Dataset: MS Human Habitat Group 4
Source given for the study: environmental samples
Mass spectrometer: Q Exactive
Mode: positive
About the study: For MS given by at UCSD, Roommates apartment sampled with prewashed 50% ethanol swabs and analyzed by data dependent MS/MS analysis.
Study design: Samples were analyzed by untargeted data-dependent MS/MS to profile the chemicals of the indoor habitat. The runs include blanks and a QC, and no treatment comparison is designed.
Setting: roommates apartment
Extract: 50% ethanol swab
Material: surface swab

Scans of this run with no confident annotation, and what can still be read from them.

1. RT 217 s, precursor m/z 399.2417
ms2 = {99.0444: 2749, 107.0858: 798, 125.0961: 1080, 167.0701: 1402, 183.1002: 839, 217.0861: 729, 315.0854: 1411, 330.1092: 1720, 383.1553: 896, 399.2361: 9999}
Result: Fragments with one fitting formula: 125.0961 C8H13O+, 107.0858 C8H11+, 99.0444 C5H7O2+.

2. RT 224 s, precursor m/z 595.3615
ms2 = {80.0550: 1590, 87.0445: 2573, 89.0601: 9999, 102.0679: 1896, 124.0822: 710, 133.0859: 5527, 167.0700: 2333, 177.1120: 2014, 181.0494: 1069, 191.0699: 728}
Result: Fragments with one fitting formula: 89.0601 C4H9O2+, 87.0445 C4H7O2+.

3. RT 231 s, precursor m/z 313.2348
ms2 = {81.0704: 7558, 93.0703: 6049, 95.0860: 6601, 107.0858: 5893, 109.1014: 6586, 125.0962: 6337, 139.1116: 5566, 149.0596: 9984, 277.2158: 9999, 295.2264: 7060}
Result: Fragments with one fitting formula: 109.1014 C8H13+, 107.0858 C8H11+, 95.0860 C7H11+, 93.0703 C7H9+, 81.0704 C6H9+.

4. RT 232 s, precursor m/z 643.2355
ms2 = {80.0558: 1532, 87.0445: (3652, "C4H7O2+"), 89.0602: (9999, "C4H9O2+"), 102.0678: 1776, 133.0858: 6684, 167.0701: (7114, "C9H11O3+"), 177.1120: (2585, "C8H17O4+"), 181.0494: (7402, "C9H9O4+"), 191.0700: (5537, "C11H11O3+"), 417.1534: (2837, "C22H25O8+")}
Result: Likely formula C33H38O13 ([M+H]+, ion C33H39O13+).

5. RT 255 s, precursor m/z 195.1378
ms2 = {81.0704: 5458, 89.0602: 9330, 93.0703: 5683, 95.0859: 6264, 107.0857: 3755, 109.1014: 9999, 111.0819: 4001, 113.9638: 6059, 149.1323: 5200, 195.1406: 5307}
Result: Precursor loses CH2O2 to 149.1323. Fragments with one fitting formula: 149.1323 C11H17+, 109.1014 C8H13+, 107.0857 C8H11+, 95.0859 C7H11+, 93.0703 C7H9+, 89.0602 C4H9O2+, 81.0704 C6H9+.

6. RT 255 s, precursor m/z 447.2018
ms2 = {97.1026: 673, 125.0962: (1000, "C8H13O+"), 133.0648: (9999, "C9H9O+"), 134.0682: 1152, 139.1116: (682, "C9H15O+"), 189.1119: (667, "C9H17O4+"), 203.1306: 782, 227.1312: 845, 241.1431: (848, "C13H21O4+"), 429.2489: 771}
Result: Ion formula probably C24H31O8+. This scan alone may not settle the call.

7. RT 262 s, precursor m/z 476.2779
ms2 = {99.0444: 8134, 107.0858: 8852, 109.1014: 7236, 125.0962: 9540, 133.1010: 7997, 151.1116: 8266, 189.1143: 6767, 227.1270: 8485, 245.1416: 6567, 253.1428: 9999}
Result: Formula candidates: C23H43NO7P+, score 0.27. Fragments with one fitting formula: 151.1116 C10H15O+, 125.0962 C8H13O+, 109.1014 C8H13+, 107.0858 C8H11+, 99.0444 C5H7O2+.

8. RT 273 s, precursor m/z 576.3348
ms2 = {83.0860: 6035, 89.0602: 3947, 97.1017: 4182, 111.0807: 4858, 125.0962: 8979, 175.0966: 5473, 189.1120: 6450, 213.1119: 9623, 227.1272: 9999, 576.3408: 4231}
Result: Formula candidates: C28H50NO11+, score 0.19. Fragments with one fitting formula: 125.0962 C8H13O+, 111.0807 C7H11O+, 97.1017 C7H13+, 89.0602 C4H9O2+, 83.0860 C6H11+.

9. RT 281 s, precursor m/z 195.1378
ms2 = {89.0602: 3842, 95.0859: (4663, "C7H11+"), 109.1014: (9999, "C8H13+ (loss of C4H6O2)"), 111.0807: (3747, "C7H11O+ (loss of C5H8O)"), 113.9638: 2372, 125.0961: (2553, "C8H13O+ (loss of C4H6O)"), 139.0753: (3391, "C8H11O2+ (loss of C4H8)"), 149.1344: 5541, 167.1429: (3408, "C11H19O+ (loss of CO)"), 195.1407: 3305}
Result: Likely formula C12H18O2 ([M+H]+, ion C12H19O2+).

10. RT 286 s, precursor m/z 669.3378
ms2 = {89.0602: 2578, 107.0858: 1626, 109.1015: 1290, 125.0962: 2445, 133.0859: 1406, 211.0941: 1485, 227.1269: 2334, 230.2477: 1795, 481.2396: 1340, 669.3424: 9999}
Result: Fragments with one fitting formula: 125.0962 C8H13O+, 109.1015 C8H13+, 107.0858 C8H11+, 89.0602 C4H9O2+.

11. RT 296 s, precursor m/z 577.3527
ms2 = {89.0602: (611, "C4H9O2+"), 95.0858: (359, "C7H11+"), 97.1015: (448, "C7H13+"), 107.0859: (345, "C8H11+"), 109.1015: (413, "C8H13+"), 125.0962: (791, "C8H13O+"), 133.0858: 358, 189.1119: (604, "C9H17O4+"), 227.1271: (816, "C12H19O4+"), 577.3547: (9999, "precursor")}
Result: [M+Na]+ of C27H54O11; best candidate, uncertain: CCCCCCCCC(=O)OCCOCCOCCOCCOCCOCCOCCOCCOCCO. This ion alone may not settle the call.

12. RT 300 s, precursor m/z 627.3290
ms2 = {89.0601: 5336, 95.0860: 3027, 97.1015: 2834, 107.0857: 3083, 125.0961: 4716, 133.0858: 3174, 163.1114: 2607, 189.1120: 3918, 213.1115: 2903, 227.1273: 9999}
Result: Fragments with one fitting formula: 125.0961 C8H13O+, 107.0857 C8H11+, 97.1015 C7H13+, 95.0860 C7H11+, 89.0601 C4H9O2+.

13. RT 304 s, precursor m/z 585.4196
ms2 = {85.1017: (1882, "C6H13+"), 89.0602: (9999, "C4H9O2+"), 97.1016: (1875, "C7H13+"), 125.0961: (2793, "C8H13O+"), 133.0859: 4619, 189.1120: (2937, "C9H17O4+"), 199.1691: (2485, "C12H23O2+"), 227.1275: (4357, "C12H19O4+"), 397.2213: 1333, 399.2372: 2353}
Result: Likely formula C29H60O11 ([M+H]+, ion C29H61O11+).
Chance of each structure for C29H60O11 [M+H]+: CCCCCCCCCOCCOCCOCCOCCOCCOCCOCCOCCOCCOCCO 0.34 | none of these 0.66

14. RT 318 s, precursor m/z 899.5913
ms2 = {81.0704: (88, "C6H9+"), 87.0445: (97, "C4H7O2+"), 89.0601: (346, "C4H9O2+"), 107.0859: (67, "C8H11+"), 109.1026: 74, 125.0961: (104, "C8H13O+"), 133.0859: 190, 227.1310: 85, 309.2837: 119, 899.5900: (9999, "precursor")}
Result: Tentatively CCCCCCCCCCCOCCOCCOCCOCCOCCOCCOCCOCCOCCOCCOCCOCCOCCOCCOCCOCCO or a related isomer (C43H88O17, [M+Na]+). This ion alone may not settle the call.

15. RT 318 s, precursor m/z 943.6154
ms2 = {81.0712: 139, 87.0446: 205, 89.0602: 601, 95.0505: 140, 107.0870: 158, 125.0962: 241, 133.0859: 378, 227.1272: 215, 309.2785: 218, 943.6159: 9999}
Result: The ion is C45H92NaO18+. This ion alone may not settle the call.

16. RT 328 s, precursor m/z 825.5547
ms2 = {81.0704: (117, "C6H9+"), 87.0445: (215, "C4H7O2+"), 89.0601: (682, "C4H9O2+"), 95.0858: (128, "C7H11+"), 133.0858: 354, 177.1143: 113, 184.0730: (137, "C9H12O4+•"), 227.1271: (110, "C12H19O4+"), 309.2778: 202, 825.5534: (9999, "precursor")}
Result: Tentatively CCCCCCCCCCCCOCCOCCOCCOCCOCCOCCOCCOCCOCCOCCOCCOCCOCCOCCO or a related isomer (C40H82O15, [M+Na]+). This ion alone may not settle the call.

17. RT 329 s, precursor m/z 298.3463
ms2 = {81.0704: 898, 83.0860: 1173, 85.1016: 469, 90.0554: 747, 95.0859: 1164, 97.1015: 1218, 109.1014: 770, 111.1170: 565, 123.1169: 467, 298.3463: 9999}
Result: Ion formula probably C20H44N+.

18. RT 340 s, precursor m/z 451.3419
ms2 = {85.1016: (2917, "C6H13+"), 87.0445: (4336, "C4H7O2+"), 89.0601: 9999, 103.0392: (2362, "C4H7O3+"), 133.0859: 6757, 239.1485: 3469, 397.3094: (2607, "C27H41O2+ (loss of 3 H2O)"), 415.3198: (6503, "C27H43O3+ (loss of 2 H2O)"), 416.3231: 2425, 435.3702: 1991}
Result: Likely formula C27H46O5 ([M+H]+, ion C27H47O5+).

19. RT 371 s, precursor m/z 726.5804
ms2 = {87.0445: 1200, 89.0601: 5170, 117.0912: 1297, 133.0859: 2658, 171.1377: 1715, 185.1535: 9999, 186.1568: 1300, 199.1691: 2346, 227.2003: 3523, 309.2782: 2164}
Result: Fragments with one fitting formula: 117.0912 C6H13O2+, 89.0601 C4H9O2+, 87.0445 C4H7O2+.

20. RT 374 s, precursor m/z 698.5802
ms2 = {85.1017: (2895, "C6H13+"), 87.0445: (1357, "C4H7O2+"), 89.0602: 9999, 101.0601: (1090, "C5H9O2+"), 117.0912: (1650, "C6H13O2+"), 131.1068: (1687, "C7H15O2+"), 133.0859: 1706, 177.1123: 1071, 285.2785: (1791, "C18H37O2+"), 311.2938: (1200, "C20H39O2+")}
Result: Likely formula C37H76O10 ([M+NH4]+, ion C37H80NO10+).
Chance of each structure for C37H76O10 [M+NH4]+: CCCCCCCCCCCCCCOCC(C)OCC(C)OCC(C)OCC(C)OCC(C)OCCOCCOCCOCCO 0.10 | none of these 0.90

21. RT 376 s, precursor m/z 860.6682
ms2 = {83.0860: (503, "C6H11+"), 85.1017: (1490, "C6H13+"), 87.0446: (1506, "C4H7O2+"), 89.0602: (9999, "C4H9O2+"), 97.1017: (802, "C7H13+"), 101.0601: 388, 117.0912: (1454, "C6H13O2+"), 133.0860: 5283, 177.1120: (1616, "C8H17O4+"), 309.2784: (578, "C20H37O2+")}
Result: Tentatively CCCCCCCCCCCCCCCCCCOCCOCCOCCOCCOCCOCCOCCOCCOCCOCCOCCOCCOCCO or a related isomer (C44H90O14, [M+NH4]+).
Chance of each structure for C44H90O14 [M+NH4]+: CCCCCCCCCCCCCCCCCCOCCOCCOCCOCCOCCOCCOCCOCCOCCOCCOCCOCCOCCO 0.59 | none of these 0.41

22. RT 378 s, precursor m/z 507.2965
ms2 = {85.1017: (606, "C6H13+"), 87.0446: (1046, "C4H7O2+"), 89.0602: (1324, "C4H9O2+"), 117.0912: 232, 133.0860: 656, 427.2589: 276, 427.2837: 384, 427.3391: (9999, "C23H48NaO5+ (loss of SO3)"), 428.3424: 2937, 429.3453: 294}
Result: Tentatively CCCCCCCCCCCCCCCOCCOCCOCCOCCOS(=O)(=O)O or a related isomer (C23H48O8S, [M+Na]+).
Chance of each structure for C23H48O8S [M+Na]+: CCCCCCCCCCCCCCCOCCOCCOCCOCCOS(=O)(=O)O 0.68 | none of these 0.32

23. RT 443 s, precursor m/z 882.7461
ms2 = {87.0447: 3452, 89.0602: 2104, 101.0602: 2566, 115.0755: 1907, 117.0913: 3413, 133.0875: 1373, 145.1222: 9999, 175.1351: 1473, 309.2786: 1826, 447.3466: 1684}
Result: Fragments with one fitting formula: 145.1222 C8H17O2+, 117.0913 C6H13O2+, 115.0755 C6H11O2+, 101.0602 C5H9O2+, 89.0602 C4H9O2+, 87.0447 C4H7O2+.

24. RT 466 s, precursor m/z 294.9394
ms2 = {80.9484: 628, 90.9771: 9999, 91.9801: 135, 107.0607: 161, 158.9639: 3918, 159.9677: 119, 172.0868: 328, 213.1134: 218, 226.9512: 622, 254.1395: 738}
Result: Reads as inorganic or metal-containing ion.

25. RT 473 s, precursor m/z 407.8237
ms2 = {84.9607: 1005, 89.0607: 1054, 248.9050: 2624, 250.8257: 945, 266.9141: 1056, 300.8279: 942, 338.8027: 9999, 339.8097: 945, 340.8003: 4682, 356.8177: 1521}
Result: Reads as inorganic or metal-containing ion.
